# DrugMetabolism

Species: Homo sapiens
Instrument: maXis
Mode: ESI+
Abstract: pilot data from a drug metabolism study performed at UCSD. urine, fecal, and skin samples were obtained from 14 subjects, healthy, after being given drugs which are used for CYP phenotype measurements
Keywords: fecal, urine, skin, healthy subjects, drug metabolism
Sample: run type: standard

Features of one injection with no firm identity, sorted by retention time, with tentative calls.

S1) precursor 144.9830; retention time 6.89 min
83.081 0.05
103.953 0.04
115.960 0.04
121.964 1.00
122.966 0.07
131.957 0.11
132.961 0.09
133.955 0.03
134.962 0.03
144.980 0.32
Ion formula probably C5H2N2NaS+. This scan alone may not settle the call. Much of the strong signal is not assigned to this ion.

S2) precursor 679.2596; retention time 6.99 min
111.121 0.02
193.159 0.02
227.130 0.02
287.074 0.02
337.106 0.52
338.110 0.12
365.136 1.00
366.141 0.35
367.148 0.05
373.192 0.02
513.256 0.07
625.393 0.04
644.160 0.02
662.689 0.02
Ranked ion formulas (unconfirmed): C33H43O15+ (score 0.42, explains 74%). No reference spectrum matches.

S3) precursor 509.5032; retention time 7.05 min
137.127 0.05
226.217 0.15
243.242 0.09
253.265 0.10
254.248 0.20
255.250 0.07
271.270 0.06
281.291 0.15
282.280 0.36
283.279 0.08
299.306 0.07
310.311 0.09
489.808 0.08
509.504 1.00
[M+H]+ of C32H64N2O2; probably N-[2-(tetradecanoylamino)ethyl]hexadecanamide, CCCCCCCCCCCCCCCC(=O)NCCNC(=O)CCCCCCCCCCCCC or a near isomer. Class: Fatty Acyls. This scan alone may not settle the call.
Structure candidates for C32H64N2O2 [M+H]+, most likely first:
  0.73 N-[2-(tetradecanoylamino)ethyl]hexadecanamide, CCCCCCCCCCCCCCCC(=O)NCCNC(=O)CCCCCCCCCCCCC
  0.27 not listed
Annotated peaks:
  509.504 C32H65N2O2+ precursor
  310.311 C20H40NO+
  299.306 C18H39N2O+
  282.280 C18H36NO+
  271.270 C16H35N2O+
  254.248 C16H32NO+
  253.265 C16H33N2+
  243.242 C14H31N2O+
  226.217 C14H28NO+

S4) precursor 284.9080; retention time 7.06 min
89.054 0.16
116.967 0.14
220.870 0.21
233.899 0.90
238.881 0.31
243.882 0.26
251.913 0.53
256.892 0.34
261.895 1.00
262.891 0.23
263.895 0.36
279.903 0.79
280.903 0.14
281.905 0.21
Reads as inorganic or metal-containing ion.

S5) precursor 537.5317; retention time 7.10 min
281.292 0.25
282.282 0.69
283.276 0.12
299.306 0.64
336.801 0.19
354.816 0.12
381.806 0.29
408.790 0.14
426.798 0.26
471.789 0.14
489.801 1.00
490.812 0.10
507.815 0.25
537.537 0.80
Ion formula probably C34H69N2O2+.

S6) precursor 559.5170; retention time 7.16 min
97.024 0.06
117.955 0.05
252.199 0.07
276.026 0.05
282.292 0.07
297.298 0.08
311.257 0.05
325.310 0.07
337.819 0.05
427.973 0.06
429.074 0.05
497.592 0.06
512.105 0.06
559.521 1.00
Composition C34H68N2NaO2+; not identified further. This ion alone may not settle the call.

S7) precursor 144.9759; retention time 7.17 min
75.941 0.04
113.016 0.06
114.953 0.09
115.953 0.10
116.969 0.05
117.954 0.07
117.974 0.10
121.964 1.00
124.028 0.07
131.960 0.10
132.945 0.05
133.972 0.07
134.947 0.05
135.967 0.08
Reads as inorganic or metal-containing ion. This scan alone may not settle the call.

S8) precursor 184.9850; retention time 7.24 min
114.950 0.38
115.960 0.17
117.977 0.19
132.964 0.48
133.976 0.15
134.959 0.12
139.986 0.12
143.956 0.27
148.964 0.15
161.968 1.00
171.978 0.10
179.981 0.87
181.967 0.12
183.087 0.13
Reads as inorganic or metal-containing ion.

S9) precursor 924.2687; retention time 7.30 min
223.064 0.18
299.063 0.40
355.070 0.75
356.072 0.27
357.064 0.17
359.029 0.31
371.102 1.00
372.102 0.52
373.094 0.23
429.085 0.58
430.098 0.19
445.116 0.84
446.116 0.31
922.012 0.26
Reads as siloxane background ion. This scan alone may not settle the call.

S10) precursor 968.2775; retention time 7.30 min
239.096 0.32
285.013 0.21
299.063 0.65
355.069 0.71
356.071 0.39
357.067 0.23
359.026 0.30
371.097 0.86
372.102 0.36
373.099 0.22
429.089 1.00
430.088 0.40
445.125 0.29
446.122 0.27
Reads as siloxane background ion.

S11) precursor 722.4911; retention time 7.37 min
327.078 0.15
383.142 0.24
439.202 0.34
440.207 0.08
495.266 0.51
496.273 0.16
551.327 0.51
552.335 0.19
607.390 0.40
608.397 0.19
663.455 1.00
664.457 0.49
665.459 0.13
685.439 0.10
Ion formula probably C44H69NO5P+.
Annotated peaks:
  663.455 C42H64O4P+ (C2H5NO lost)
  607.390 C38H56O4P+
  551.327 C34H48O4P+
  495.266 C30H40O4P+
  439.202 C26H32O4P+

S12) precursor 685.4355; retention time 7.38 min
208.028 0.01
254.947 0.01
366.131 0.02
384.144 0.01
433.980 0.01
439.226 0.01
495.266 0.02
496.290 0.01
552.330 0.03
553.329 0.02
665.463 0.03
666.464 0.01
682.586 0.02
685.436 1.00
Ion formula probably C42H63NaO4P+. This ion alone may not settle the call.

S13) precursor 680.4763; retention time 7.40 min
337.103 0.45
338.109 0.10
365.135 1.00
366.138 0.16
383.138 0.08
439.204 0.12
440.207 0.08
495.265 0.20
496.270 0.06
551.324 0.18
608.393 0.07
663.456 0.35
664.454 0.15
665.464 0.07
Ion formula probably C42H67NO4P+.

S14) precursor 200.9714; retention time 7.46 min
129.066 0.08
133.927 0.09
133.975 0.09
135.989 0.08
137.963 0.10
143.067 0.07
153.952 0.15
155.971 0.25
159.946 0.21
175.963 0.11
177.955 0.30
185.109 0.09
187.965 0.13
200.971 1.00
Reads as inorganic or metal-containing ion. This scan alone may not settle the call.

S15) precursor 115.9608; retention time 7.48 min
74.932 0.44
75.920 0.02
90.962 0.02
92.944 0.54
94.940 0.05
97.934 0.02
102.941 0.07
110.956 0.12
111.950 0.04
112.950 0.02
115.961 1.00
Reads as inorganic or metal-containing ion.

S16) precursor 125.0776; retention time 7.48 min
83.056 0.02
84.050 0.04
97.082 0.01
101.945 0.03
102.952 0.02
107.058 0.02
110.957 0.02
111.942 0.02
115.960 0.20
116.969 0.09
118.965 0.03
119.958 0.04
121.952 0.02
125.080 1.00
Reads as inorganic or metal-containing ion.

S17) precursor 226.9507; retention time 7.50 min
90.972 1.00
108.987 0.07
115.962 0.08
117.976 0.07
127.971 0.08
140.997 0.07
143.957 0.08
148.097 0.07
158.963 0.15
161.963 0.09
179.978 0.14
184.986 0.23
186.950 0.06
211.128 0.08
Reads as salt cluster ion (C3H3O6Na4+). This scan alone may not settle the call.

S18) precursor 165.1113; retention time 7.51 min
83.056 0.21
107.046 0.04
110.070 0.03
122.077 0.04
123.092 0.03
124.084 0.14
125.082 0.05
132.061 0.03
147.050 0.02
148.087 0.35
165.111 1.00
Ion formula probably C6H14N4Na+. The call may need more than this one scan.

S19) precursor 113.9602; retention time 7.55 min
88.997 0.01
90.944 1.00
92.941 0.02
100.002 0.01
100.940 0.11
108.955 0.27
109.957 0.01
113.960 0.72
Reads as inorganic or metal-containing ion.

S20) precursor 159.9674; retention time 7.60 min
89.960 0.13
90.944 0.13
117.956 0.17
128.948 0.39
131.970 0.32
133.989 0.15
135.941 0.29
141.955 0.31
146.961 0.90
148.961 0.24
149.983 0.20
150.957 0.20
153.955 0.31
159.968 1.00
Reads as inorganic or metal-containing ion. This scan alone may not settle the call.

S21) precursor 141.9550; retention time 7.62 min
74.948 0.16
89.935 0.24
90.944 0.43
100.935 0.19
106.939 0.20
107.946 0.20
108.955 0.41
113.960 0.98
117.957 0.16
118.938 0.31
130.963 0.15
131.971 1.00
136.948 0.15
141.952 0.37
Reads as inorganic or metal-containing ion.
